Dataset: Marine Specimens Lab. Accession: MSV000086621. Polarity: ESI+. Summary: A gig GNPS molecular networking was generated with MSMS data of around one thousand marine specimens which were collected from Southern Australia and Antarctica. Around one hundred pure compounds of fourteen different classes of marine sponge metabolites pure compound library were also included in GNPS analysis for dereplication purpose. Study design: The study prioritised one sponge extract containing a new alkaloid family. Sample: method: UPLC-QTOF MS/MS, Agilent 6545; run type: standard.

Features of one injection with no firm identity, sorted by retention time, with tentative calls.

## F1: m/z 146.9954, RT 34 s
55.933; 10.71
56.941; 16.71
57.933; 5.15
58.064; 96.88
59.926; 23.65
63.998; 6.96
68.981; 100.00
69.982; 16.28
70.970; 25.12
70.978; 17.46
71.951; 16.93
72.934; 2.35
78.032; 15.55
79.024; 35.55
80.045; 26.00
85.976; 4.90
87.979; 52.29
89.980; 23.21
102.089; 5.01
Likely inorganic or metal-containing ion. This scan alone may not settle the call.

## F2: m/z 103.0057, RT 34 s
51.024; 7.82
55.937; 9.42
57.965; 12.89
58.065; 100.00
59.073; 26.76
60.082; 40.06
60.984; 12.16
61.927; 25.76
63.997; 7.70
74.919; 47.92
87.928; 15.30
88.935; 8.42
Likely inorganic or metal-containing ion. This scan alone may not settle the call.

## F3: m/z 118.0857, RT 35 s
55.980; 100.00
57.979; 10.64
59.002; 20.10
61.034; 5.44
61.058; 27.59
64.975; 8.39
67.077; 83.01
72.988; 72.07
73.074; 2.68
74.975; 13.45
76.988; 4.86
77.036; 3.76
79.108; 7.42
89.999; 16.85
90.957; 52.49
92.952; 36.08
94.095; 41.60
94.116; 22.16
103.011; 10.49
Composition C5H12NO2+; not identified further. Much of the strong signal is not assigned to this ion.

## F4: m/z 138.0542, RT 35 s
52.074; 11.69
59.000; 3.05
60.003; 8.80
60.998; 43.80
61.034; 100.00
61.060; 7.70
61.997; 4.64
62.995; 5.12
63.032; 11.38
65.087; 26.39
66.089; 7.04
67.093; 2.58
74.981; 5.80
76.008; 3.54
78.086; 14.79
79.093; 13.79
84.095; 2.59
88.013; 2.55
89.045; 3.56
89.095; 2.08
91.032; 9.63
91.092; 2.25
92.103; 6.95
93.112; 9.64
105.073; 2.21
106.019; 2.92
Composition C7H8NO2+; not identified further. This scan alone may not settle the call. Much of the strong signal is not assigned to this ion.

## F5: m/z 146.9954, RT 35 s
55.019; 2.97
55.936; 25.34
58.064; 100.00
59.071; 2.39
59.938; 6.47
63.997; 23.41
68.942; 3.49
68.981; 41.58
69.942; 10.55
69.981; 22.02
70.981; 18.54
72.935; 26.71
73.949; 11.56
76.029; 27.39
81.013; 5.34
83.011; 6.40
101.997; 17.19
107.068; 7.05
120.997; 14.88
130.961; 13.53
Likely inorganic or metal-containing ion. This scan alone may not settle the call.

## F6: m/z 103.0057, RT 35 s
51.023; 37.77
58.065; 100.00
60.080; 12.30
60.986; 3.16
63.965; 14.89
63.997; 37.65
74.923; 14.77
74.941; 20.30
Likely inorganic or metal-containing ion. This scan alone may not settle the call.

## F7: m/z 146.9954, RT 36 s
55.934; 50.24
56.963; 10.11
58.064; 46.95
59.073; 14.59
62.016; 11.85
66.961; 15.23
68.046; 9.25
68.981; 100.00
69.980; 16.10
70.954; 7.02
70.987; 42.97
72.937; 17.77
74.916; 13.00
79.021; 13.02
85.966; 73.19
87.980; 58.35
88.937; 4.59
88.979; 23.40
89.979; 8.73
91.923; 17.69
Likely inorganic or metal-containing ion. This scan alone may not settle the call.

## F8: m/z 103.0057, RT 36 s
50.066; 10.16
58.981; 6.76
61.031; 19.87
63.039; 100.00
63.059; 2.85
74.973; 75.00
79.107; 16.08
Likely inorganic or metal-containing ion. This scan alone may not settle the call.

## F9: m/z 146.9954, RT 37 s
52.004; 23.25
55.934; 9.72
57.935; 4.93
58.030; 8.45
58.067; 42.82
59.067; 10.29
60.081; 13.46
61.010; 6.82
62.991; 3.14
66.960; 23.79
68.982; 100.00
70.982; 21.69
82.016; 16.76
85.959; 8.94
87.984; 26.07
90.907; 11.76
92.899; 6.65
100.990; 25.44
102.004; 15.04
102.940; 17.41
Likely inorganic or metal-containing ion. This scan alone may not settle the call.

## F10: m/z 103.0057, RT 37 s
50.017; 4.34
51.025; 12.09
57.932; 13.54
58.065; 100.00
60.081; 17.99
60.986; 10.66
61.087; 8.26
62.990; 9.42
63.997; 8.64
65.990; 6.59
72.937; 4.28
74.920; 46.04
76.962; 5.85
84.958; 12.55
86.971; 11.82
No annotation.

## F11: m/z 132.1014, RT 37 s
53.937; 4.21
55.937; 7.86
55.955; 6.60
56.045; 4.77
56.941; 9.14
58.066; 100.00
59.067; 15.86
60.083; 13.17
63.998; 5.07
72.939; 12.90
C6H14NO2+; most likely C6H13NO2 as [M+H]+. No structure assigned. Class: Carboxylic acids and derivatives.

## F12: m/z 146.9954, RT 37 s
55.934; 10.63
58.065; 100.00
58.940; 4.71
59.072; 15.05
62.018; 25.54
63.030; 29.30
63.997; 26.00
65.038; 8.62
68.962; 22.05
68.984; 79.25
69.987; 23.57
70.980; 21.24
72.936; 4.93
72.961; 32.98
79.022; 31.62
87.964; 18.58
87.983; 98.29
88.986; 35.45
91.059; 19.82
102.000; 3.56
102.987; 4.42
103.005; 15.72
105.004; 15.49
Likely inorganic or metal-containing ion. This scan alone may not settle the call.

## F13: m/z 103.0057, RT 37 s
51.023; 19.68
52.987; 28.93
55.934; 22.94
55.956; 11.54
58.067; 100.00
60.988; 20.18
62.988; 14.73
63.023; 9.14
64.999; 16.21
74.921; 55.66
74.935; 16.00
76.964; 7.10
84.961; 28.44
Unknown.

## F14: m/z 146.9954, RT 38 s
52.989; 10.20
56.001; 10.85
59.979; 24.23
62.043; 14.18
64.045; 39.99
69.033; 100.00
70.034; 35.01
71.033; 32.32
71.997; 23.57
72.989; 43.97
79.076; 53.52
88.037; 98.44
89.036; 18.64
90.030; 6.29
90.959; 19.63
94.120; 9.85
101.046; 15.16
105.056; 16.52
Tentative composition C4H4ClN2O2+. This scan alone may not settle the call. Much of the strong signal is not assigned to this ion.

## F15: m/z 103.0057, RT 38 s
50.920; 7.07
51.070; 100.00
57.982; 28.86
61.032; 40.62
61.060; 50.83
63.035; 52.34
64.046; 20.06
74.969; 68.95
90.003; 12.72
Likely inorganic or metal-containing ion. This scan alone may not settle the call.

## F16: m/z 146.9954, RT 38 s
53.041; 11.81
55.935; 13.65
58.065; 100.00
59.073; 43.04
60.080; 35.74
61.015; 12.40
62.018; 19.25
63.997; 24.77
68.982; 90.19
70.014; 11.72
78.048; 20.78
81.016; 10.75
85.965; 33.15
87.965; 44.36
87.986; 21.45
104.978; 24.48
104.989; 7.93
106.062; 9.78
Likely inorganic or metal-containing ion. This scan alone may not settle the call.

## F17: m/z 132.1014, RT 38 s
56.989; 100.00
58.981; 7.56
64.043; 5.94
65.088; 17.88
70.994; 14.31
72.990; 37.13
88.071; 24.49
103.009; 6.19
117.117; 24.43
Composition C6H14NO2+; not identified further. Much of the strong signal is not assigned to this ion.

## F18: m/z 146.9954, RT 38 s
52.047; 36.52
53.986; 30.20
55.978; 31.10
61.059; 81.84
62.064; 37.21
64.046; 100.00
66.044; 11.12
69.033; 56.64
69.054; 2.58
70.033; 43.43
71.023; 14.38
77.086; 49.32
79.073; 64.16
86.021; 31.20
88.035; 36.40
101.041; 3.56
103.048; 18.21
Tentative composition C4H4ClN2O2+. This scan alone may not settle the call. Much of the strong signal is not assigned to this ion.

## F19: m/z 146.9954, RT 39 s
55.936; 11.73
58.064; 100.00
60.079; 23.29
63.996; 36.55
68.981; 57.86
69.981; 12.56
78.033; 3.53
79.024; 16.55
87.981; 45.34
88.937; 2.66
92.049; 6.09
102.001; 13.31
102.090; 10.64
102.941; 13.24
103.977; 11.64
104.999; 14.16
Likely inorganic or metal-containing ion. This scan alone may not settle the call.
